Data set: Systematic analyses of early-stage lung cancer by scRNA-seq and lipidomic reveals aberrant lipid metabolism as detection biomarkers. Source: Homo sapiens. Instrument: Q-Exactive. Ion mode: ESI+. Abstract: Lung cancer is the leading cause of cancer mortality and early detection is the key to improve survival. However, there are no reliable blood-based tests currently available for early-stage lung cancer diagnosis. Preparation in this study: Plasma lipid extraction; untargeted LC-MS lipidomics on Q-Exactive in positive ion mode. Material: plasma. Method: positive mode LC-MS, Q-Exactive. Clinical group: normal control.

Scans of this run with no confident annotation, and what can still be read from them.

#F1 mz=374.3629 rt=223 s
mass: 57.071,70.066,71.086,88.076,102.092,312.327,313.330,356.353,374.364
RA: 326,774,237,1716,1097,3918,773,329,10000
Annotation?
[M+H]+ of C22H47NO3; a weak lead is 2-[hexadecyl-[2-(2-hydroxyethoxy)ethyl]amino]ethanol, CCCCCCCCCCCCCCCCN(CCO)CCOCCO or something close to it.
Structure candidates for C22H47NO3 [M+H]+, most likely first: 2-[hexadecyl-[2-(2-hydroxyethoxy)ethyl]amino]ethanol, CCCCCCCCCCCCCCCCN(CCO)CCOCCO 62%; something else 38%

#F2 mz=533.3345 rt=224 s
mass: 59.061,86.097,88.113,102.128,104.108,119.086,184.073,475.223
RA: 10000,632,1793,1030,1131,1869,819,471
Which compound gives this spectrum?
Low-mass fragments fit 119.086 C9H11+, 104.108 C5H14NO+, 102.128 C6H16N+, 88.113 C5H14N+, 59.061 C2H7N2+. Tentative formulas, best first: C26H50N2O7P+ (85% of fragment height); C28H45N4O6+ (83% of fragment height). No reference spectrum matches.

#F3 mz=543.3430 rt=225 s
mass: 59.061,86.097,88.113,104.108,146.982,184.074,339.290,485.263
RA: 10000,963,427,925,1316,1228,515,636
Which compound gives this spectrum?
Best ion formula, uncertain: C31H47N2O6+. This ion alone may not settle the call.

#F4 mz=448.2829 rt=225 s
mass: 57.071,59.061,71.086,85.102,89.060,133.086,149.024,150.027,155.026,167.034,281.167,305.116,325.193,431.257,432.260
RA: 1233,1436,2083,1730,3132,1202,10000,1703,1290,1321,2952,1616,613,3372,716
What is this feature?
Mass differences fit NH3 to 431.257. Low-mass fragments fit 89.060 C4H9O2+, 85.102 C6H13+, 71.086 C5H11+, 59.061 C2H7N2+, 57.071 C4H9+. Often a marker: 89.060 (polyethylene glycol unit); isomers are possible. Tentative formulas, best first: C24H38N3O5+ (87% of fragment height). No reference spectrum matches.

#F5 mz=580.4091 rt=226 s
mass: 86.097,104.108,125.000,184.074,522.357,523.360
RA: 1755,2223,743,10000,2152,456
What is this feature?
Best ion formula, uncertain: C28H59N3O7P+.

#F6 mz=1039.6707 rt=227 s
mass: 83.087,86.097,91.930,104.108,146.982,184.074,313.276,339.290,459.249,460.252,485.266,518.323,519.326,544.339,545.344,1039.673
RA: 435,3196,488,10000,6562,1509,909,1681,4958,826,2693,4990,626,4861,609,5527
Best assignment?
Probably LPC 18:2, C26H50NO7P, as [2M+H]+. This ion alone may not settle the call.

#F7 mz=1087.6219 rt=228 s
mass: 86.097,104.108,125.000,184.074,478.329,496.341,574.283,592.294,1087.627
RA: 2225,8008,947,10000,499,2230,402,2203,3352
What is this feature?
Low-mass fragments fit 104.108 C5H14NO+, 86.097 C5H12N+. Often a marker: 104.108 (choline); isomers are possible. No formula scored well. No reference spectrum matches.

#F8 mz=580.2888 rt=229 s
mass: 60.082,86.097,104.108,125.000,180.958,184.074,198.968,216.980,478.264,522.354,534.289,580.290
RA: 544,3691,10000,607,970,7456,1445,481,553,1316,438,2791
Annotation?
Low-mass fragments fit 104.108 C5H14NO+, 86.097 C5H12N+, 60.082 C3H10N+. Often a marker: 104.108 (choline); isomers are possible. Tentative formulas, best first: C26H47NO11P+ (87% of fragment height). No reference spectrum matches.
